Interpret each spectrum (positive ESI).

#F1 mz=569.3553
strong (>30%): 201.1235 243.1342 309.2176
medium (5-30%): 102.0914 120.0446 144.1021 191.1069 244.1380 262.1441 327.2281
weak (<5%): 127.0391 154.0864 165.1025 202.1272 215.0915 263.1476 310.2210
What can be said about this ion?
Low-mass fragments fit 144.1021 C7H14NO2+, 102.0914 C5H12NO+. Formula candidates: C28H49N4O8+ (score 0.16, explains 93%). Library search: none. tR 4.2 min.

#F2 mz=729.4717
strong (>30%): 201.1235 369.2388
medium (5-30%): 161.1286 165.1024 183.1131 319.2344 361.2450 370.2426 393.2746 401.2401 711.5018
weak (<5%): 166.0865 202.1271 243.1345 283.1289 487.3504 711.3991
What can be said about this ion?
Low-mass fragments fit 165.1024 C9H13N2O+, 161.1286 C7H17N2O2+. No formula scored well. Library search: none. tR 4.2 min.

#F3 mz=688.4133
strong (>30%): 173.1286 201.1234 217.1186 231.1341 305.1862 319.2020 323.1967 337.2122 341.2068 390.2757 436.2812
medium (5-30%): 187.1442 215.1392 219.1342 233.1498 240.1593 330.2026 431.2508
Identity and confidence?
Formula candidates: C32H58N5O11+ (score 0.63, explains 100%). The first would be C32H57N5O11 as [M+H]+. Assuming C32H58N5O11+: fragment formulas: 436.2812 C23H38N3O5+, 431.2508 C19H35N4O7+, 390.2757 C22H36N3O3+, 341.2068 C17H29N2O5+, 337.2122 C18H29N2O4+, 330.2026 C15H28N3O5+, 323.1967 C17H27N2O4+, 319.2020 C18H27N2O3+, 305.1862 C17H25N2O3+, 240.1593 C13H22NO3+, 233.1498 C10H21N2O4+, 231.1341 C10H19N2O4+, 219.1342 C9H19N2O4+, 217.1186 C9H17N2O4+, 215.1392 C10H19N2O3+, 187.1442 C9H19N2O2+, 173.1286 C8H17N2O2+. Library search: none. tR 4.2 min.

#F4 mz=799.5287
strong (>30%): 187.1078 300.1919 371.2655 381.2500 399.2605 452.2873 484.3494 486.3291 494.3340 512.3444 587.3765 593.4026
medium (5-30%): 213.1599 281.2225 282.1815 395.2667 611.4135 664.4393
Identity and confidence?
No formula scored well. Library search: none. tR 4.6 min.

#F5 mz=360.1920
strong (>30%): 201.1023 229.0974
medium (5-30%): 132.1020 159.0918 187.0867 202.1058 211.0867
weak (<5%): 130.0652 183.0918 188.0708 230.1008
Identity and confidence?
Tentatively CCCCC(NC(=O)C(Cc1c[nH]c2ccccc12)NC(C)=O)C(=O)O or a related isomer (C19H25N3O4, [M+H]+). (p = 0.52). tR 4.4 min.
Peak formulas, by exact mass: 229.0974 C13H13N2O2+ | 211.0867 C13H11N2O+ | 201.1023 C12H13N2O+ | 187.0867 C11H11N2O+ | 159.0918 C10H11N2+ | 132.1020 C6H14NO2+ | 130.0652 C9H8N+

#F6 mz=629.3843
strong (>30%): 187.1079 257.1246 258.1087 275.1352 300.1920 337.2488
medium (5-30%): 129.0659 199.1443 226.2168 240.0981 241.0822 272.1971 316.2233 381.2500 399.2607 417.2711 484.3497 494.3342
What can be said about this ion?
C29H53N6O9+; most likely C29H52N6O9 as [M+H]+. No structure assigned. A better scan would help confirm this. (p = 0.78). tR 4.2 min.
Ranked candidates for C29H52N6O9 [M+H]+: CCCCCCCCCCCC(O)CC(=O)NC(CCC(N)=O)C(=O)NC(CCC(N)=O)C(=O)NC(CCC(N)=O)C(=O)O (in silico) (0.11) | other (0.89)
Peak formulas, by exact mass: 417.2711 C19H37N4O6+ | 399.2607 C19H35N4O5+ | 381.2500 C19H33N4O4+ | 337.2488 C19H33N2O3+ | 316.2233 C15H30N3O4+ | 300.1920 C14H26N3O4+ | 275.1352 C10H19N4O5+ | 272.1971 C13H26N3O3+ | 258.1087 C10H16N3O5+ | 257.1246 C10H17N4O4+ | 241.0822 C10H13N2O5+ | 240.0981 C10H14N3O4+ | 226.2168 C14H28NO+ | 199.1443 C10H19N2O2+ | 187.1079 C8H15N2O3+ | 129.0659 C5H9N2O2+

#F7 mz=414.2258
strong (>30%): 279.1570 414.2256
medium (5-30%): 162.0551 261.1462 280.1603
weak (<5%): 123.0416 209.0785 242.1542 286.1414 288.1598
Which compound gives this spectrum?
Ion formula probably C22H33NNaO5+. (p = 0.70). tR 4.7 min.
Peak formulas, by exact mass: 414.2256 C22H33NNaO5+ precursor | 288.1598 C17H22NO3+ | 286.1414 C15H21NNaO3+ | 279.1570 C14H24NaO4+ | 261.1462 C14H22NaO3+ | 242.1542 C16H20NO+ | 162.0551 C9H8NO2+

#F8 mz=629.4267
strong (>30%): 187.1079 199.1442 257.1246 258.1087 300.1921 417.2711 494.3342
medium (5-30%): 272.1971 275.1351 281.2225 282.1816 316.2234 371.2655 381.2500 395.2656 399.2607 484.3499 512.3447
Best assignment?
Formula candidates: C35H57N4O6+ (score 0.16, explains 96%). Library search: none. tR 4.2 min.

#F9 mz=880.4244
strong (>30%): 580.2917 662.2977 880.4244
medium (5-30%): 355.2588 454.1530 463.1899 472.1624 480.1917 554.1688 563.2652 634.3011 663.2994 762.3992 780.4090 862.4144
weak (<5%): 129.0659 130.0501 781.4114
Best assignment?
Precursor loses H2O to 862.4144. Low-mass fragments fit 130.0501 C5H8NO3+, 129.0659 C5H9N2O2+. No formula scored well. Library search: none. tR 4.6 min.

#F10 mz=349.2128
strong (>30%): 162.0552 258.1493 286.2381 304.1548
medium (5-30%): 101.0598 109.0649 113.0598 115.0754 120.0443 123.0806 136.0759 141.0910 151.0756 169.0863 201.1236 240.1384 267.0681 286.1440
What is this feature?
Precursor loses C2H7N to 304.1548, C3H9NO2 to 258.1493. Low-mass fragments fit 169.0863 C9H13O3+, 151.0756 C9H11O2+, 141.0910 C8H13O2+, 136.0759 C8H10NO+, 123.0806 C8H11O+, 115.0754 C6H11O2+, 113.0598 C6H9O2+, 109.0649 C7H9O+, 101.0598 C5H9O2+. No formula scored well. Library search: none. tR 4.4 min.

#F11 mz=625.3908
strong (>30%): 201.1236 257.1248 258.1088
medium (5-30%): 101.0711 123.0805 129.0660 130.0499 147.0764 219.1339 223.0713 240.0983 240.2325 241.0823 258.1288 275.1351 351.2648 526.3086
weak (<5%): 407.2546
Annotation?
Low-mass fragments fit 147.0764 C5H11N2O3+, 130.0499 C5H8NO3+, 129.0660 C5H9N2O2+, 123.0805 C8H11O+, 101.0711 C4H9N2O+. Formula candidates: C30H53N6O8+ (score 0.19, explains 97%). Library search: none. tR 4.6 min.

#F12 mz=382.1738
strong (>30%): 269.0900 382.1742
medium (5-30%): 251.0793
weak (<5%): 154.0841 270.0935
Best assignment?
Tentatively CCCCC(NC(=O)C(Cc1c[nH]c2ccccc12)NC(C)=O)C(=O)O or a related isomer (C19H25N3O4, [M+Na]+). Another ion of the same compound would help confirm this. (p = 0.52). tR 4.4 min.
Peak formulas, by exact mass: 382.1742 C19H25N3NaO4+ precursor | 269.0900 C13H14N2NaO3+ | 251.0793 C13H12N2NaO2+ | 154.0841 C6H13NNaO2+

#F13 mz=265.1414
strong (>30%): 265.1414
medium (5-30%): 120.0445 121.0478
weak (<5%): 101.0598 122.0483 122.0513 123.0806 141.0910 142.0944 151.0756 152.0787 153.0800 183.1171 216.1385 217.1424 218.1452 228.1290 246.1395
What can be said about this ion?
Low-mass fragments fit 141.0910 C8H13O2+, 123.0806 C8H11O+, 101.0598 C5H9O2+. No formula scored well. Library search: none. tR 4.2 min.

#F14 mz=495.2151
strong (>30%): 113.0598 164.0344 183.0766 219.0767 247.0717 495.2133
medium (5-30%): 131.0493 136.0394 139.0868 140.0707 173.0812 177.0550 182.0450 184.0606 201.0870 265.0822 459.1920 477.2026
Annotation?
Low-mass fragments fit 173.0812 C8H13O4+, 140.0707 C7H10NO2+, 139.0868 C7H11N2O+, 113.0598 C6H9O2+. No formula scored well. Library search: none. tR 4.4 min.

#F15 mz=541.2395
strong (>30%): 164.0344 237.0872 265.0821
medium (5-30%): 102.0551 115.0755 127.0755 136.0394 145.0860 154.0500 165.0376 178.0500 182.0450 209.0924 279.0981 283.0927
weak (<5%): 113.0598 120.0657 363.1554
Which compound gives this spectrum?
Formula candidates: C25H37N2O11+ (score 0.75, explains 97%). Assuming C25H37N2O11+: peaks explained: 283.0927 C12H15N2O6+, 279.0981 C13H15N2O5+, 265.0821 C12H13N2O5+, 237.0872 C11H13N2O4+, 209.0924 C10H13N2O3+, 182.0450 C8H8NO4+, 178.0500 C9H8NO3+, 164.0344 C8H6NO3+, 154.0500 C7H8NO3+, 145.0860 C7H13O3+, 136.0394 C7H6NO2+, 127.0755 C7H11O2+, 120.0657 C4H10NO3+, 115.0755 C6H11O2+, 113.0598 C6H9O2+, 102.0551 C4H8NO2+. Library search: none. tR 4.4 min.

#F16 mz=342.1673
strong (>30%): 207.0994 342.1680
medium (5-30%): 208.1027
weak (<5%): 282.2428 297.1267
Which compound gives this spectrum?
Ion formula probably C18H25NNaO4+. (p = 0.78). tR 4.5 min.
Ranked candidates for C18H25NO4 [M+Na]+: CC(=CC(C)CC(C)C(O)CC(=O)c1ccc(N)cc1)C(=O)O (0.19) | other (0.81)
Peak formulas, by exact mass: 342.1680 C18H25NNaO4+ precursor | 207.0994 C10H16NaO3+

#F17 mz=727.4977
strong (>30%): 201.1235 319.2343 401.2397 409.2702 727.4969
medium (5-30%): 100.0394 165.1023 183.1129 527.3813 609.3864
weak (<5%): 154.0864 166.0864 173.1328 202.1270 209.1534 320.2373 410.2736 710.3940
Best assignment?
Low-mass fragments fit 165.1023 C9H13N2O+, 100.0394 C4H6NO2+. Formula candidates: C36H67N6O9+ (score 0.12, explains 94%). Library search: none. tR 4.3 min.

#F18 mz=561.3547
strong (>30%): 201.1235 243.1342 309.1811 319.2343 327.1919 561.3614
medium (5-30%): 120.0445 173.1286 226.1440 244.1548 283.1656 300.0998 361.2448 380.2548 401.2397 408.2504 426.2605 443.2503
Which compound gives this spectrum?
Low-mass fragments fit 173.1286 C8H17N2O2+. No formula scored well. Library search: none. tR 4.2 min.

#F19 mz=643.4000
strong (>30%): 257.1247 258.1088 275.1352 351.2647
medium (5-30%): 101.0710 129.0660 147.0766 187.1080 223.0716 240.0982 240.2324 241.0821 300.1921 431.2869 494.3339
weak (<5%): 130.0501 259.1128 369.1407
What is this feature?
Low-mass fragments fit 147.0766 C5H11N2O3+, 129.0660 C5H9N2O2+, 101.0710 C4H9N2O+. No formula scored well. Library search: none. tR 4.6 min.

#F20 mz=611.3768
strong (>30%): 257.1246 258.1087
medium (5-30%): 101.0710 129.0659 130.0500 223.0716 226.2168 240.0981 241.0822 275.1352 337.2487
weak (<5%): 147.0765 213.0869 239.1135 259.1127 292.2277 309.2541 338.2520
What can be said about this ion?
Ion formula probably C29H51N6O8+. Another ion of the same compound would help confirm this. (p = 0.84). tR 4.2 min.
Peak formulas, by exact mass: 337.2487 C19H33N2O3+ | 275.1352 C10H19N4O5+ | 258.1087 C10H16N3O5+ | 257.1246 C10H17N4O4+ | 241.0822 C10H13N2O5+ | 240.0981 C10H14N3O4+ | 226.2168 C14H28NO+ | 223.0716 C10H11N2O4+ | 147.0765 C5H11N2O3+ | 130.0500 C5H8NO3+ | 129.0659 C5H9N2O2+ | 101.0710 C4H9N2O+

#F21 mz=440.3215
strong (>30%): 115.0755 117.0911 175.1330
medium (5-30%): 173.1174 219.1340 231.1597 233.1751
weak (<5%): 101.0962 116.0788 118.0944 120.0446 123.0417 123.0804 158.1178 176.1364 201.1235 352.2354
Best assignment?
Formula candidates: C21H46NO8+ (score 0.55, explains 77%). The first would be C21H42O8 as [M+NH4]+. Assuming C21H46NO8+: assigned ions: 233.1751 C12H25O4+, 231.1597 C12H23O4+, 175.1330 C9H19O3+, 173.1174 C9H17O3+, 117.0911 C6H13O2+, 115.0755 C6H11O2+. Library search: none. tR 4.7 min.

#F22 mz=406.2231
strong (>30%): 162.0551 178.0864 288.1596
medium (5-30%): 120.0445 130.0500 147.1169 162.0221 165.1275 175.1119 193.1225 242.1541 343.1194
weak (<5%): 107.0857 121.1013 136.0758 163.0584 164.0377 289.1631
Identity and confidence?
C22H32NO6+; most likely C22H31NO6 as [M+H]+. No structure assigned. (p = 0.81). tR 4.2 min.
Peak formulas, by exact mass: 288.1596 C17H22NO3+ | 242.1541 C16H20NO+ | 193.1225 C12H17O2+ | 178.0864 C10H12NO2+ | 175.1119 C12H15O+ | 165.1275 C11H17O+ | 162.0551 C9H8NO2+ | 147.1169 C11H15+ | 136.0758 C8H10NO+ | 130.0500 C5H8NO3+ | 120.0445 C7H6NO+ | 107.0857 C8H11+

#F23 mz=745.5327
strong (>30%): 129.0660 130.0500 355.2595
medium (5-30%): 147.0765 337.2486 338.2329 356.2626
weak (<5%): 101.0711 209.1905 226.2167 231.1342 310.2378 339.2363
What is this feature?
Ion formula probably C38H73N4O10+. Another ion of the same compound would help confirm this. (p = 0.83). tR 4.7 min.
Peak formulas, by exact mass: 355.2595 C19H35N2O4+ | 338.2329 C19H32NO4+ | 337.2486 C19H33N2O3+ | 209.1905 C14H25O+ | 147.0765 C5H11N2O3+ | 130.0500 C5H8NO3+ | 129.0660 C5H9N2O2+

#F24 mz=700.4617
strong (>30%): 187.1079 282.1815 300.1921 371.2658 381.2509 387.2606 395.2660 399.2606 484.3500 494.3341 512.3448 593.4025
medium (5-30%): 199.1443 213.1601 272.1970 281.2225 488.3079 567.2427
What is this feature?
No formula scored well. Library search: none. tR 4.2 min.

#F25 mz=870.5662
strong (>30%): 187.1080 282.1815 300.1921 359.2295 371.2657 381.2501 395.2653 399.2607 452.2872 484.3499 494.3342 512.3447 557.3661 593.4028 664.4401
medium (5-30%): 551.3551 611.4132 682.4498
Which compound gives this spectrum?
No formula scored well. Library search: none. tR 4.6 min.

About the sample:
Species: Streptomyces sp.
Instrument: Q Exactive
Method: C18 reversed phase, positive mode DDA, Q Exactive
Extract: methanol
Material: culture extract
Medium: ISP-2 agar
Time: 14 days
Title: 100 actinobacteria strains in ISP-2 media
